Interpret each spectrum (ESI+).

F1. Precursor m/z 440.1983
136.113:5.0 C9H14N+;178.160:11.9 C12H20N+;213.066:6.8 C12H9N2O2+;226.160:16.7 C16H20N+;227.163:3.3;280.145:100.0 C17H18N3O+ loss of C5H8N2O4;281.148:20.3;282.222:7.1;308.140:7.2 C18H18N3O2+ loss of C4H8N2O3;393.290:4.5
Identity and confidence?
Likely formula C22H25N5O5 ([M+H]+, ion C22H26N5O5+). Estimated probability 0.74. It comes off at 27.5 min.
Structure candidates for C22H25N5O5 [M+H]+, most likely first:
CC(C)CC(NC(=O)c1cc2c(cn1)[nH]c1ccccc12)C(=O)NC(CC(N)=O)C(=O)O (in silico) (0.18)
not listed (0.82)

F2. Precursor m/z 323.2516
84.960:4.0;144.081:87.7 C10H10N+ loss of C12H21N;145.084:12.5;166.123:8.7;180.175:100.0 C12H22N+ loss of C10H9N;181.178:15.5;182.118:4.3;183.115:5.3;226.254:6.4;323.249:34.2 C22H31N2+ (precursor)
What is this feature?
Tentative composition C22H31N2+. Estimated probability 0.68. It comes off at 26.6 min.

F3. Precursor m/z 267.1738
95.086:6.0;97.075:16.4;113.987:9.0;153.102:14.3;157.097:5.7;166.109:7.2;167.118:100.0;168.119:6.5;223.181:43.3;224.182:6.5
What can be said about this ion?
Precursor loses CO2 to 223.181. Low-mass fragments fit 95.086 C7H11+. No formula scored well. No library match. It comes off at 27.1 min.

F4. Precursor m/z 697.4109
183.149:5.0 C10H19N2O+;211.144:11.1 C11H19N2O2+;229.155:100.0 C11H21N2O3+;230.158:11.0;231.124:25.7 C12H15N4O+;259.119:54.9;260.122:11.0;356.172:24.7;439.292:4.5;443.270:4.4 C29H35N2O2+
Identity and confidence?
Tentative composition C35H53N8O7+. Estimated probability 0.53. It comes off at 26.8 min.

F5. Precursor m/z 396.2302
86.097:3.8 C5H12N+;196.206:44.0 C13H26N+;197.210:6.8;238.086:4.5;253.228:12.6 C15H29N2O+ loss of C6H2NNaO2;267.114:6.0;281.223:4.2 C16H29N2O2+ loss of C5H2NNaO;285.218:24.6 C15H29N2O3+ loss of C6H2NNa;328.230:3.9;396.227:100.0 C21H31N3NaO3+ (precursor)
Identity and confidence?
Likely formula C21H31N3O3 ([M+Na]+, ion C21H31N3NaO3+). This ion alone may not settle the call. Estimated probability 0.80. It comes off at 27.2 min.

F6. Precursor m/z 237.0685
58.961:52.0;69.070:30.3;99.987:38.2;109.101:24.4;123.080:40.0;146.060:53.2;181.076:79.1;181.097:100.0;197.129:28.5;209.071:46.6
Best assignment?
Ion formula C14H9N2O2+; adduct and structure open. This ion alone may not settle the call. Some main peaks are unassigned, so the spectrum may be mixed. It comes off at 27.3 min.

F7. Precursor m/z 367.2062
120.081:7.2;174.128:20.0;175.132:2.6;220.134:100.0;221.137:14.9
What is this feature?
Low-mass fragments fit 174.128 C12H16N+, 120.081 C8H10N+. Formula candidates: C22H27N2O3+ (68% of fragment height). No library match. It comes off at 27.5 min.

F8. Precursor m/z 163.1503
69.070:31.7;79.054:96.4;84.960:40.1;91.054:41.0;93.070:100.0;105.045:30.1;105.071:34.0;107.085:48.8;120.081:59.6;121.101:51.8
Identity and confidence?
Precursor loses C3H6 to 121.101, C4H8 to 107.085. No formula scored well. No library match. It comes off at 27.6 min.

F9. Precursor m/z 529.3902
58.065:15.0 C3H8N+;83.086:26.0 C6H11+;123.117:22.1 C9H15+;140.143:54.9 C9H18N+;314.128:47.9;342.265:100.0 C19H36NO4+ loss of C9H17NO3;343.268:20.3;482.385:72.2;483.387:29.2;529.384:66.6 C28H53N2O7+ (precursor)
Annotation?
Tentative composition C28H53N2O7+. Estimated probability 0.58. It comes off at 26.5 min.

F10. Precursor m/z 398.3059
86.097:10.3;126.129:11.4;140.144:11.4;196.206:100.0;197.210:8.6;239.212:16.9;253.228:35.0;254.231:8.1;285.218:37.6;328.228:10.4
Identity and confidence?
Low-mass fragments fit 140.144 C9H18N+, 86.097 C5H12N+. Formula candidates: C21H40N3O4+ (65% of fragment height). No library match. It comes off at 27.6 min.

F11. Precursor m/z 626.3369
70.065:33.8 C4H8N+;183.149:45.2 C10H19N2O+;211.145:100.0 C11H19N2O2+;229.155:14.9 C11H21N2O3+;273.135:94.0 C14H17N4O2+;274.138:15.6;301.130:90.1;302.133:17.5;326.208:15.8 C16H28N3O4+;398.183:21.1 C20H24N5O4+
Annotation?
Likely formula C31H43N7O7 ([M+H]+, ion C31H44N7O7+). Estimated probability 0.83. It comes off at 26.8 min.

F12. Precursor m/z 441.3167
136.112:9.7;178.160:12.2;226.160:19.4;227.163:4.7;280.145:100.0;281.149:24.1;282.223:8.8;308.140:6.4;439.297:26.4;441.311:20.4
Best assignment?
Low-mass fragments fit 136.112 C9H14N+. Formula candidates: C27H41N2O3+ (70% of fragment height). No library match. It comes off at 27.5 min.

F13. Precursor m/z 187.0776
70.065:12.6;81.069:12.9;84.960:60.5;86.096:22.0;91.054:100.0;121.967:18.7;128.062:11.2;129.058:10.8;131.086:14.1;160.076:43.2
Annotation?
Low-mass fragments fit 81.069 C6H9+. No formula scored well. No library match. It comes off at 26.7 min.

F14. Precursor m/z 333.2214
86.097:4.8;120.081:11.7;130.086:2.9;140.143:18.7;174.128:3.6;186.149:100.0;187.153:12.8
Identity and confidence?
Low-mass fragments fit 140.143 C9H18N+, 120.081 C8H10N+. Formula candidates: C19H29N2O3+ (74% of fragment height). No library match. It comes off at 27.3 min.

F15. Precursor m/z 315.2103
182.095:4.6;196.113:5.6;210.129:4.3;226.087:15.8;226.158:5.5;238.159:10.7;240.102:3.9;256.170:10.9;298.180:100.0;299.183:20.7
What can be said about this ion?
Precursor loses NH3 to 298.180. Formula candidates: C19H27N2O2+ (41% of fragment height). The first would be C19H26N2O2 as [M+H]+. If C19H27N2O2+: fragment formulas: 298.180 C19H24NO2+, 256.170 C17H22NO+, 238.159 C17H20N+. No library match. It comes off at 26.6 min.

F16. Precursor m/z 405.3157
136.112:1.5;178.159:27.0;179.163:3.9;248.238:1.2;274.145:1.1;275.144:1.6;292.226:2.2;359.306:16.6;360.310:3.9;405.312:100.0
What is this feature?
Precursor loses CH2O2 to 359.306. Low-mass fragments fit 136.112 C9H14N+. Formula candidates: C24H41N2O3+ (55% of fragment height). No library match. It comes off at 26.7 min.

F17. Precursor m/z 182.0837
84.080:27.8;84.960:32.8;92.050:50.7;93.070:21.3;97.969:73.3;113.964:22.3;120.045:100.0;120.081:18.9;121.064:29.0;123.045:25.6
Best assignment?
Low-mass fragments fit 123.045 C7H7O2+, 120.081 C8H10N+. Commonly read as 120.081 (phenylalanine immonium), though other structures fit. No formula scored well. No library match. It comes off at 27.1 min.

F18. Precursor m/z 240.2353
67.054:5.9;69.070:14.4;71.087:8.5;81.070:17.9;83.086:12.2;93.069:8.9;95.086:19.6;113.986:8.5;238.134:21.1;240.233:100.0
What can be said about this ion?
No formula scored well. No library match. It comes off at 27.7 min.

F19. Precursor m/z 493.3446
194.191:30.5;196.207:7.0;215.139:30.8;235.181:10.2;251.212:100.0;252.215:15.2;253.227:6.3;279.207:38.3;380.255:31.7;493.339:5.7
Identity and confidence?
Formula candidates: C26H45N4O5+ (83% of fragment height). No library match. It comes off at 27.3 min.

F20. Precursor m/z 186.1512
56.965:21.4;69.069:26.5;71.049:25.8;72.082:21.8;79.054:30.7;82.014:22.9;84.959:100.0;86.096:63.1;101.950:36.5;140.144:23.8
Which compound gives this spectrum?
Precursor loses CH2O2 to 140.144. Low-mass fragments fit 140.144 C9H18N+. No formula scored well. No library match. It comes off at 27.4 min.

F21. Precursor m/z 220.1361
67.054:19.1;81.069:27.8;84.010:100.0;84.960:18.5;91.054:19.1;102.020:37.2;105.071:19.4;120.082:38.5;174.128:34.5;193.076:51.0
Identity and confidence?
Precursor loses CH2O2 to 174.128. No formula scored well. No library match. It comes off at 27.5 min.

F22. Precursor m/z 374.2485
86.096:3.0 C5H12N+;207.113:6.4 C11H15N2O2+ loss of C10H17NO;273.160:3.2 C16H21N2O2+ loss of C5H11NO;290.187:5.7 C16H24N3O2+ loss of C5H8O;291.170:24.5 C16H23N2O3+ loss of C5H9N;292.172:4.2;300.172:8.7 C17H22N3O2+ loss of C4H10O;301.174:3.5;356.234:3.7 C21H30N3O2+ loss of H2O;374.244:100.0 C21H32N3O3+ (precursor)
Which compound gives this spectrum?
Likely formula C21H31N3O3 ([M+H]+, ion C21H32N3O3+). A better scan would help confirm this. Estimated probability 0.80. It comes off at 27.2 min.

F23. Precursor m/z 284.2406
105.070:17.2 C8H9+ loss of C12H21N;192.175:4.1 C13H22N+ loss of C7H8;212.144:16.0 C15H18N+ loss of C5H12;226.159:4.9 C16H20N+ loss of C4H10;240.175:11.1 C17H22N+ loss of C3H8;241.181:3.8;242.190:5.3 C17H24N+ loss of C3H6;254.191:17.9 C18H24N+ loss of C2H6;255.195:5.1;284.238:100.0 C20H30N+ (precursor)
Annotation?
Tentative composition C20H30N+. Estimated probability 0.63. It comes off at 26.7 min.

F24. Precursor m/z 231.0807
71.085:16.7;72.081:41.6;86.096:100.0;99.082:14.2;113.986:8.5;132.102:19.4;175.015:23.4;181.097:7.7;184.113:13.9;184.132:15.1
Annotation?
Precursor loses C4H8 to 175.015. Low-mass fragments fit 132.102 C6H14NO2+, 86.096 C5H12N+, 72.081 C4H10N+. Commonly read as 86.096 (leucine or isoleucine immonium), though other structures fit. No formula scored well. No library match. It comes off at 26.9 min.

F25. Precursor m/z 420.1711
207.051:9.2 C8H7N4O3+;229.109:8.5 C12H13N4O+ loss of C10H9NO3;231.124:100.0 C12H15N4O+ loss of C10H7NO3;232.127:12.2;257.103:19.3 C13H13N4O2+ loss of C9H9NO2;261.078:12.9 C15H9N4O+ loss of C7H13NO3;275.113:18.3 C13H15N4O3+ loss of C9H7NO;303.109:16.1 C14H15N4O4+ loss of C8H7N;306.098:15.4 C16H12N5O2+ loss of C6H10O2;374.161:33.5 C21H20N5O2+ loss of CH2O2
Annotation?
Likely formula C22H21N5O4 ([M+H]+, ion C22H22N5O4+). Estimated probability 0.79. It comes off at 27.0 min.

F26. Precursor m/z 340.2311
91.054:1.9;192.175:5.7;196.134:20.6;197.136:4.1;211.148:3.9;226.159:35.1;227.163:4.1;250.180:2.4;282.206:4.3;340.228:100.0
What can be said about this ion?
Formula candidates: C22H30NO2+ (62% of fragment height). The first would be C22H29NO2 as [M+H]+. If C22H30NO2+: assigned ions: 250.180 C15H24NO2+, 226.159 C16H20N+, 211.148 C16H19+, 196.134 C11H18NO2+, 192.175 C13H22N+, 91.054 C7H7+. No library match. It comes off at 27.1 min.

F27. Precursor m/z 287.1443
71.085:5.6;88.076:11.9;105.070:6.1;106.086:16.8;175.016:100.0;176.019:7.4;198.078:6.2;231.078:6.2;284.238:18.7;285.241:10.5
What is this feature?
Low-mass fragments fit 106.086 C4H12NO2+, 105.070 C8H9+, 88.076 C4H10NO+, 71.085 C5H11+. No formula scored well. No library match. It comes off at 27.0 min.

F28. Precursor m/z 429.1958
86.096:9.9;119.086:18.9 C9H11+;133.065:100.0 C9H9O+;134.069:11.2;202.107:9.1;252.142:12.8;277.128:11.7 C12H21O7+ loss of C12H8;300.133:7.8;320.152:11.5;427.262:14.7
Best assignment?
Tentative composition C24H29O7+. Estimated probability 0.57. It comes off at 27.0 min.

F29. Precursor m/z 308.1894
57.069:6.8 C4H9+;123.044:13.5 C7H7O2+ loss of C10H19NO2;136.076:100.0 C8H10NO+ loss of C9H16O3;137.078:6.6;152.107:7.0 C9H14NO+ loss of C8H12O3;165.055:41.4 C9H9O3+ loss of C8H17NO;166.059:5.8;180.175:5.5 C12H22N+ loss of C5H4O4;182.081:31.9 C9H12NO3+ loss of C8H14O;306.279:10.5
Which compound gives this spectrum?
Tentatively Tyr-C8:0, CCCCCCCC(=O)NC(Cc1ccc(O)cc1)C(=O)O (C17H25NO4, [M+H]+). Class: Carboxylic acids and derivatives. Estimated probability 0.68. It comes off at 27.0 min.
Structure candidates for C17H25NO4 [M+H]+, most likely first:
Tyr-C8:0, CCCCCCCC(=O)NC(Cc1ccc(O)cc1)C(=O)O (0.68)
not listed (0.32)

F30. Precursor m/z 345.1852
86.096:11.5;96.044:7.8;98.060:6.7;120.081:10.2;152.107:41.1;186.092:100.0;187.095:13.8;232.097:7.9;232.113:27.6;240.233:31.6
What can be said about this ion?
Low-mass fragments fit 152.107 C9H14NO+, 120.081 C8H10N+, 96.044 C5H6NO+, 86.096 C5H12N+. No formula scored well. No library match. It comes off at 27.4 min.

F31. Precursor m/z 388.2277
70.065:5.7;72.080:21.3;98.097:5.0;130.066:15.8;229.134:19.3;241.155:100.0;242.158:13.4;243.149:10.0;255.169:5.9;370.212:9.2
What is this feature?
Low-mass fragments fit 130.066 C9H8N+, 98.097 C6H12N+, 72.080 C4H10N+, 70.065 C4H8N+. Commonly read as 130.066 (indole methylene), though other structures fit. Formula candidates: C21H30N3O4+ (74% of fragment height). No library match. It comes off at 27.6 min.

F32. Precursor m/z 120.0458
56.964:6.8;65.038:100.0 C5H5+ loss of C2HNO;72.081:26.3;78.984:14.7;92.050:95.2 C6H6N+ loss of CO;93.053:15.2;103.054:6.4;105.046:7.8;105.070:7.3;120.044:15.4 C7H6NO+ (precursor)
Annotation?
Tentatively 2-Aminobenzoic acid, Nc1ccccc1C(=O)O (C7H7NO2, [M+H-H2O]+). Estimated probability 0.59. It comes off at 26.7 min.
Structure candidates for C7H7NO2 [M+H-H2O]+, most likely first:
2-Aminobenzoic acid, Nc1ccccc1C(=O)O (0.59)
not listed (0.41)

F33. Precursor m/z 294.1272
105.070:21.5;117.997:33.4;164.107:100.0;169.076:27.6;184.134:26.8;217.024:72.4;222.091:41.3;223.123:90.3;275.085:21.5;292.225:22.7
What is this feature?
Low-mass fragments fit 164.107 C10H14NO+, 105.070 C8H9+. No formula scored well. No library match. It comes off at 26.9 min.

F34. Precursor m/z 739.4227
183.150:9.4 C10H19N2O+;211.145:14.7 C11H19N2O2+;229.155:100.0 C11H21N2O3+;230.158:13.1;273.135:36.5 C14H17N4O2+;301.130:67.8 C15H17N4O3+;302.133:11.5;398.183:23.3 C20H24N5O4+;399.186:7.3;439.292:6.9
Which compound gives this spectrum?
Likely formula C37H54N8O8 ([M+H]+, ion C37H55N8O8+). Class: Carboxylic acids and derivatives. Estimated probability 0.82. It comes off at 27.2 min.

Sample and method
Mass spectrometer: maXis
Preparation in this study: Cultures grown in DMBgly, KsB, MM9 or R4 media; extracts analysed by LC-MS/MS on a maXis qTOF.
Run type: medium control
Medium: MM9
Title: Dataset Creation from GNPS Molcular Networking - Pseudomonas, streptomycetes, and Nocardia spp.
